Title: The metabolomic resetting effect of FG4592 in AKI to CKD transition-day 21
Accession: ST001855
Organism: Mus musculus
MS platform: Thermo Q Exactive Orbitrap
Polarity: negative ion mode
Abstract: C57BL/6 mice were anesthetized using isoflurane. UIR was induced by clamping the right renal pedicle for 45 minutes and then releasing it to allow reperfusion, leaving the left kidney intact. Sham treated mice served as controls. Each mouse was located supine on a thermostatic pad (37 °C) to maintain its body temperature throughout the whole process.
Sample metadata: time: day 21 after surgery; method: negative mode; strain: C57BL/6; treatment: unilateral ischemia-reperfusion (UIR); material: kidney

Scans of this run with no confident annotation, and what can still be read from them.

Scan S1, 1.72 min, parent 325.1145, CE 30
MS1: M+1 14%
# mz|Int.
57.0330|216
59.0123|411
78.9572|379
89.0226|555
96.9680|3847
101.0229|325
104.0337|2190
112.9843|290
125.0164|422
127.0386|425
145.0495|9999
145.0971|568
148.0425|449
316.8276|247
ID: Mass differences fit C6H12O6 to 145.0495. By mass alone: 104.0337 C3H6NO3-, 89.0226 C3H5O3-. Ranked ion formulas (unconfirmed): C11H22N2O7P-, score 0.17. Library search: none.

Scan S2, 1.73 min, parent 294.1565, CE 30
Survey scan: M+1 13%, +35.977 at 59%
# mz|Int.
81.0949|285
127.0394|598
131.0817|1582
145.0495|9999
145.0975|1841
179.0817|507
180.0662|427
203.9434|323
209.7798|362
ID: No confident formula. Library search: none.

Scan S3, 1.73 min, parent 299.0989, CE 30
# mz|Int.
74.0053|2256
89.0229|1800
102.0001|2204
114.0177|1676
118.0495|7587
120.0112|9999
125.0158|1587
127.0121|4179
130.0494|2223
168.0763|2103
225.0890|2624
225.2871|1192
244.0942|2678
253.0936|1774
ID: The ion is C10H19O10-. This scan alone may not settle the call. Some main peaks are unassigned, so the spectrum may be mixed. The spectrum may be mixed.
